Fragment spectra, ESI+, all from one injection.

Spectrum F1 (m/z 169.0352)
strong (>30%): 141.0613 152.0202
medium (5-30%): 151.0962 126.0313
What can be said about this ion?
Ion formula C5H5N4O3+; adduct and structure open. A better scan would help confirm this. Much of the strong signal is not assigned to this ion. tR 3.2 min.

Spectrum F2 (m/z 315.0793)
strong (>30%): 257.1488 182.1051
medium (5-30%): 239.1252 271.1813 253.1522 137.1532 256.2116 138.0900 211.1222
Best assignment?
Ion formula probably C10H16N2NaO8+. A better scan would help confirm this. Much of the strong signal is not assigned to this ion. tR 3.2 min.

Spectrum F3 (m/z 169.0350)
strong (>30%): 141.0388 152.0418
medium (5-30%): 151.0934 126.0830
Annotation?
Ion formula probably C5H5N4O3+. A better scan would help confirm this. tR 3.2 min.

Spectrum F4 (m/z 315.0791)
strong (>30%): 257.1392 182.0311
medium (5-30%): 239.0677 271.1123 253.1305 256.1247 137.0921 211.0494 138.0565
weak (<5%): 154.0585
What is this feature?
Ion formula probably C10H16N2NaO8+. A better scan would help confirm this. Much of the strong signal is not assigned to this ion. tR 3.2 min.

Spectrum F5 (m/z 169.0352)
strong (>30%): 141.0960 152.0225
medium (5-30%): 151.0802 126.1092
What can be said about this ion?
Ion formula C5H5N4O3+; adduct and structure open. A better scan would help confirm this. Much of the strong signal is not assigned to this ion. tR 3.3 min.

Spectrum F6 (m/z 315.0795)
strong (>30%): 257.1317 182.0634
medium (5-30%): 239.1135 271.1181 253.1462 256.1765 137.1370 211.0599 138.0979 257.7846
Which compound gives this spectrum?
Ion formula C10H16N2NaO8+; adduct and structure open. A better scan would help confirm this. Much of the strong signal is not assigned to this ion. tR 3.3 min.

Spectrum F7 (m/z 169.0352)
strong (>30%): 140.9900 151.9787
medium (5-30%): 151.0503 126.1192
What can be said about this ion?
Ion formula probably C5H5N4O3+. A better scan would help confirm this. Much of the strong signal is not assigned to this ion. tR 3.3 min.

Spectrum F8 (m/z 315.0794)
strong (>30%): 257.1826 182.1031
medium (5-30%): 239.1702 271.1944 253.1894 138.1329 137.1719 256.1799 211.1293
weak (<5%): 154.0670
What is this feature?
Ion formula probably C10H16N2NaO8+. A better scan would help confirm this. Much of the strong signal is not assigned to this ion. tR 3.3 min.

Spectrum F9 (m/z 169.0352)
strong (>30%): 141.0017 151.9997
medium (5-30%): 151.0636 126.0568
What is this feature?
Ion formula C5H5N4O3+; adduct and structure open. A better scan would help confirm this. Much of the strong signal is not assigned to this ion. tR 3.3 min.

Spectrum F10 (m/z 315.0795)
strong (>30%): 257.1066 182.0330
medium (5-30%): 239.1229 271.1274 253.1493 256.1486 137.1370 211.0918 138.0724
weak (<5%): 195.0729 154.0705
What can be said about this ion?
Ion formula probably C10H16N2NaO8+. A better scan would help confirm this. Much of the strong signal is not assigned to this ion. tR 3.3 min.

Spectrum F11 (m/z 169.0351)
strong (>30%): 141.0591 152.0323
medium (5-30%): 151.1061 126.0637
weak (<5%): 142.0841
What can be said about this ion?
Ion formula C5H5N4O3+; adduct and structure open. A better scan would help confirm this. Much of the strong signal is not assigned to this ion. tR 3.3 min.

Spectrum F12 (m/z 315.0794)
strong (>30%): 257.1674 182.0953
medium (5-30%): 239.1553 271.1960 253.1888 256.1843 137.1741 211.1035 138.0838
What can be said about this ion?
Ion formula C10H16N2NaO8+; adduct and structure open. A better scan would help confirm this. Much of the strong signal is not assigned to this ion. tR 3.3 min.

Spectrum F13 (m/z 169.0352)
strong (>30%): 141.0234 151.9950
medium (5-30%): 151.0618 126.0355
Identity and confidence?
Ion formula C5H5N4O3+; adduct and structure open. A better scan would help confirm this. Much of the strong signal is not assigned to this ion. tR 3.3 min.

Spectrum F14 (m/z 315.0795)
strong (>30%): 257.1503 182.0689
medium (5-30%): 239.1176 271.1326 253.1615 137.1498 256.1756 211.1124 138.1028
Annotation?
Ion formula C10H16N2NaO8+; adduct and structure open. A better scan would help confirm this. Much of the strong signal is not assigned to this ion. tR 3.3 min.

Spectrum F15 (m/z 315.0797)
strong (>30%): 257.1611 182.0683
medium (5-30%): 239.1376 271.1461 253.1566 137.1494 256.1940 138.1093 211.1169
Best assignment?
Ion formula C10H16N2NaO8+; adduct and structure open. A better scan would help confirm this. Much of the strong signal is not assigned to this ion. tR 3.3 min.

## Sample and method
Species: Homo sapiens
Acquired on: LTQ Orbitrap Velos (Thermo Scientific)
Sample: material: maternal plasma
Study: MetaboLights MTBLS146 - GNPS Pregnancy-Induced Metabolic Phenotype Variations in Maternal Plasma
